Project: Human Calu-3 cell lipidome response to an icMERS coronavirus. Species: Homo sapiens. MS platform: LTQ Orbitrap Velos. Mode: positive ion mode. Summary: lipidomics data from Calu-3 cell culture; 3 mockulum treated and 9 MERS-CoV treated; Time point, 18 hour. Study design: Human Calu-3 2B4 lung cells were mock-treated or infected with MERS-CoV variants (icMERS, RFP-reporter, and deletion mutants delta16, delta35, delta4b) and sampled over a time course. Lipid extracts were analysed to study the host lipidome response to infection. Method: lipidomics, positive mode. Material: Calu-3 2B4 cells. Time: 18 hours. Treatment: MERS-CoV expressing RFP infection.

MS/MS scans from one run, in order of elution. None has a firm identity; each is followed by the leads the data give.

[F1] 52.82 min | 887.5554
264.9932  29, 282.9597  999, 443.2738  10, 603.4120  21, 605.6196  397 [C41H81O2+], 623.5052  10, 627.6093  379, 645.6267  56, 805.6183  28, 869.7292  10
What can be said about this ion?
Best ion formula, uncertain: C45H85NaO13P+. A better scan would help confirm this.

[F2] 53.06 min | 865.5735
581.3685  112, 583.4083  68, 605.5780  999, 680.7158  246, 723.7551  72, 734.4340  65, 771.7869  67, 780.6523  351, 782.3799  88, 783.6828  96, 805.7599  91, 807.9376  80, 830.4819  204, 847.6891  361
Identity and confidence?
Best ion formula, uncertain: C45H86O13P+. This ion alone may not settle the call.

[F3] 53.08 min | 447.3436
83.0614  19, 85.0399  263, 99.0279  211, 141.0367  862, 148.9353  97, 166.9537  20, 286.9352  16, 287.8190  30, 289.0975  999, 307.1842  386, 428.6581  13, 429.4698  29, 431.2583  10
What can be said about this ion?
Best ion formula, uncertain: C28H47O4+. A better scan would help confirm this. Some main peaks are unassigned, so the spectrum may be mixed.

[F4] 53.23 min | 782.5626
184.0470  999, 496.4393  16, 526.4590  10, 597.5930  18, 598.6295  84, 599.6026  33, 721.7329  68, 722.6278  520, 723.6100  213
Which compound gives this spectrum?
Composition C44H81NO8P+; not identified further. A better scan would help confirm this.

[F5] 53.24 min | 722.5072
184.0071  57, 185.0267  15, 266.2942  28, 359.2995  329, 362.3109  14, 364.2820  999 [C22H38NO3+], 365.0034  12, 482.2803  16, 581.5258  30, 597.5708  45, 598.5502  46, 704.5751  134
What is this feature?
Composition C41H73NO7P+; not identified further. A better scan would help confirm this.

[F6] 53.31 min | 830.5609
95.0849  13, 146.9813  590 [C2H5NaO4P+], 184.0726  61, 339.2885  33, 441.2360  14, 467.2531  12, 489.2367  18, 515.2521  34, 625.5166  234, 647.4985  999, 648.5086  13, 771.4910  129 [C43H73NaO8P+ loss of C3H9N], 830.5615  31 [C46H82NNaO8P+ (precursor)]
What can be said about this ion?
Ion C46H82NNaO8P+, likely [M+Na]+ of C46H82NO8P; structure open.

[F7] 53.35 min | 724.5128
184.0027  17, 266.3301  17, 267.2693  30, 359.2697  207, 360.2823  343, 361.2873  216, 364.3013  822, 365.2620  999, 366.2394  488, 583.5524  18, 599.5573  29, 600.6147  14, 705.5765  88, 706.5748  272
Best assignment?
Best ion formula, uncertain: C41H73NO7P+. What was isolated is the M+2 isotope of that ion.

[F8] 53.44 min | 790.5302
91.0537  77 [C7H7+], 93.0693  72 [C7H9+], 95.0849  114 [C7H11+], 109.1007  78 [C8H13+], 119.0850  72 [C9H11+], 121.1008  93 [C9H13+], 131.0852  83 [C10H11+], 135.1164  82 [C10H15+], 184.0727  391 [C5H15NO4P+], 265.2518  127 [C18H33O+], 339.2884  105 [C21H39O3+], 354.2777  63 [C24H36NO+], 605.5482  94 [C39H73O4+], 649.5172  999 [C43H69O4+]
Best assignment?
Best ion formula, uncertain: C45H77NO8P+. A better scan would help confirm this.

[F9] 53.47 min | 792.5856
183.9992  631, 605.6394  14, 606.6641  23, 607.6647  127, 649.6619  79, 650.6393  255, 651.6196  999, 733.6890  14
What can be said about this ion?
Best ion formula, uncertain: C46H83NO7P+. A better scan would help confirm this.

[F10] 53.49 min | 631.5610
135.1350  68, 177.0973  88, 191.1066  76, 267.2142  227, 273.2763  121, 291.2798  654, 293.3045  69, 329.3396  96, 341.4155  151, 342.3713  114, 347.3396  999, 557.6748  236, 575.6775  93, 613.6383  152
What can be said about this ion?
Composition C41H75O4+; not identified further. A better scan would help confirm this.

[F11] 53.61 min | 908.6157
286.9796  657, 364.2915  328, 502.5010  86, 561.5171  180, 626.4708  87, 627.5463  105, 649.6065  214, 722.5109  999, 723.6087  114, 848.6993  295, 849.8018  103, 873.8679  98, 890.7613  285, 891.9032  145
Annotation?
Best ion formula, uncertain: C47H91NO13P+. A better scan would help confirm this.

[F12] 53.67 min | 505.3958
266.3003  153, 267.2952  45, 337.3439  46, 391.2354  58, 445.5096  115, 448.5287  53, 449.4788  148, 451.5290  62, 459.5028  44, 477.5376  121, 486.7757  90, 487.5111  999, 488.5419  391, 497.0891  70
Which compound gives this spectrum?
Best ion formula, uncertain: C30H53N2O4+. A better scan would help confirm this.

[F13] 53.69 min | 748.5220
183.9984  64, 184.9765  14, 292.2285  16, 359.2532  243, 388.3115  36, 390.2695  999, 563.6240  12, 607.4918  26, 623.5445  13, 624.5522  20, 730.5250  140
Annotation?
Best ion formula, uncertain: C43H75NO7P+. A better scan would help confirm this.

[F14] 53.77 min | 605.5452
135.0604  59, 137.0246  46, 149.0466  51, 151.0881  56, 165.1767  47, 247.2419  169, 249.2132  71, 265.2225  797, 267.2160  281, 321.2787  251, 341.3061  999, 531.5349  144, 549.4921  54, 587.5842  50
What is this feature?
Best ion formula, uncertain: C39H73O4+.

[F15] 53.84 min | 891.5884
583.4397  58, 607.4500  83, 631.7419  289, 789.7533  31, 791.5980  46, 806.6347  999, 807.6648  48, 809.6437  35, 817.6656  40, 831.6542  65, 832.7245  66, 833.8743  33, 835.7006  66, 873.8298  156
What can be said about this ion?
Best ion formula, uncertain: C47H88O13P+. This ion alone may not settle the call. Some main peaks are unassigned, so the spectrum may be mixed.

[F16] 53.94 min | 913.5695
265.0173  18, 282.9302  999, 283.7412  12, 443.3443  15, 629.1608  37, 631.5793  457 [C45H75O+], 632.7526  15, 653.5799  879 [C42H78NaO3+], 654.5176  21, 671.6409  78, 831.5406  21, 853.4227  28, 855.9407  11, 895.7612  30
Which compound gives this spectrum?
Best ion formula, uncertain: C47H87NaO13P+. A better scan would help confirm this.

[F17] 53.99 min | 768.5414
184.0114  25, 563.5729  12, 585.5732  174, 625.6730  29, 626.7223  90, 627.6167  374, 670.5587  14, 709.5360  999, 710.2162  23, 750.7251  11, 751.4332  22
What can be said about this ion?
Tentatively the lipid PE 38:5 (C43H76NO8P, [M+H]+). What was isolated is the M+2 isotope of that ion.

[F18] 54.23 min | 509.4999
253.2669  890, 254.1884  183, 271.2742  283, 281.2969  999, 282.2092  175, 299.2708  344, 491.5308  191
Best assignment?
Composition C32H65N2O2+; not identified further. A better scan would help confirm this.

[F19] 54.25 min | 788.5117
120.9656  117, 164.0078  370 [C2H8NNaO4P+], 184.0726  576, 185.0764  43, 186.0772  39, 339.2881  46 [C21H39O3+], 463.2207  35, 603.5323  187, 625.5165  196, 647.4984  999 [C41H68NaO4+], 690.4576  36, 729.4792  36, 745.4750  322 [C41H71NaO8P+ loss of C2H5N], 788.5168  143 [C43H76NNaO8P+ (precursor)]
What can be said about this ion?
Best ion formula, uncertain: C43H76NNaO8P+.

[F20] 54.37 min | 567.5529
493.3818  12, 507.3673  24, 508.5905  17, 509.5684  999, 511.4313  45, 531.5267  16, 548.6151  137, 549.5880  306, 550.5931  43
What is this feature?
Reads as inorganic or metal-containing ion.

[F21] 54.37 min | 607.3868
95.0849  31, 97.1006  14, 109.1007  21, 121.1008  13, 135.1163  11, 307.1086  12, 327.0768  68 [C18H16O4P+], 383.1394  421 [C22H24O4P+], 439.2016  999 [C26H32O4P+], 495.2639  557 [C30H40O4P+], 551.3259  35
Best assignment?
Ion C38H56O4P+, likely [M+H]+ of C38H55O4P; structure open.
Ranked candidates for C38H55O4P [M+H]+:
16% CC(C)(C)c1ccc(OP(=O)(Oc2ccc(C(C)(C)C)cc2C(C)(C)C)Oc2ccc(C(C)(C)C)cc2C(C)(C)C)cc1 (in silico)
4% (2-tert-butylphenyl) bis(2,4-ditert-butylphenyl) phosphate, CC(C)(C)c1ccc(OP(=O)(Oc2ccccc2C(C)(C)C)Oc2ccc(C(C)(C)C)cc2C(C)(C)C)c(C(C)(C)C)c1
80% none of these

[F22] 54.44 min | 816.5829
183.9672  999, 506.3911  29, 550.3381  153, 605.5803  67 [C38H78NaO3+], 630.6859  14, 631.6218  292, 675.5473  81, 718.5618  26, 756.5334  54, 757.5493  121, 772.5426  19, 773.5556  71, 798.7114  16, 799.6470  17
Best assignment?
Probably PC O-38:5, C46H84NO7P, as [M+Na]+. This ion alone may not settle the call.

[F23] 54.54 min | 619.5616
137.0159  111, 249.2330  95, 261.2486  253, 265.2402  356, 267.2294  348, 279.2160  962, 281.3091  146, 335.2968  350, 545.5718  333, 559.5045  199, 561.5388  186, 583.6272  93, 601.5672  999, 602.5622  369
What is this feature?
Best ion formula, uncertain: C40H75O4+.

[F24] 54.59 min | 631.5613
95.0849  560 [C7H11+], 97.1005  182 [C7H13+], 109.1006  386 [C8H13+], 111.1162  109 [C8H15+], 121.1006  149 [C9H13+], 123.1163  221 [C9H15+], 135.1163  103 [C10H15+], 137.1321  114 [C10H17+], 161.1319  122 [C12H17+], 267.2675  98 [C18H35O+], 273.2566  123 [C20H33+], 341.3035  901 [C21H41O3+], 395.3137  107 [C24H43O4+], 631.5642  999 [C41H75O4+ (precursor)]
What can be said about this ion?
Ion C41H75O4+, likely [M+H-H2O]+ of C41H76O5; structure open. Class: Glycerolipids.

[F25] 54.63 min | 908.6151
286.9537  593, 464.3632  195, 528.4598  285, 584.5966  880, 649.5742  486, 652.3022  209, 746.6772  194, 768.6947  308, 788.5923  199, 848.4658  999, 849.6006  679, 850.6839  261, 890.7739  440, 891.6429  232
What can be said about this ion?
Best ion formula, uncertain: C47H91NO13P+. A better scan would help confirm this.

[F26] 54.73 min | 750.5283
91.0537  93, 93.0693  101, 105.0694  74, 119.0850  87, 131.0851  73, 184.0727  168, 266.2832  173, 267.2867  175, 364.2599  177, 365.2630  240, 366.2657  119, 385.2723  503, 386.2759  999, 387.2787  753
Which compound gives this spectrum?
Fragments with one fitting formula: 131.0851 C10H11+, 119.0850 C9H11+, 105.0694 C8H9+, 93.0693 C7H9+, 91.0537 C7H7+.

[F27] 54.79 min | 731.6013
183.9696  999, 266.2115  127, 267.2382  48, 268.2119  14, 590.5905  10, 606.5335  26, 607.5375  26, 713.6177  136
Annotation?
Best ion formula, uncertain: C41H84N2O6P+. A better scan would help confirm this. Some main peaks are unassigned, so the spectrum may be mixed.

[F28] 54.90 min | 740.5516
95.0850  11, 97.1005  17, 111.1163  11, 146.9814  675 [C2H5NaO4P+], 184.0728  72, 237.2203  21, 295.2614  10, 535.5065  602 [C35H67O3+], 536.5094  30, 557.4882  294 [C35H66NaO3+], 558.4901  13, 681.4799  999 [C37H71NaO7P+ loss of C3H9N], 682.4829  50, 740.5533  92 [C40H80NNaO7P+ (precursor)]
Best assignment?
Tentatively the lipid PC O-32:1 (C40H80NO7P, [M+Na]+).

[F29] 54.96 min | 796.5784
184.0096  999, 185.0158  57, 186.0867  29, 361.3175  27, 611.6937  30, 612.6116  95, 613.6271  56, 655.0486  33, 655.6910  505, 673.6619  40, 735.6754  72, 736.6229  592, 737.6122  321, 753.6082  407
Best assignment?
Best ion formula, uncertain: C45H83NO8P+. A better scan would help confirm this.
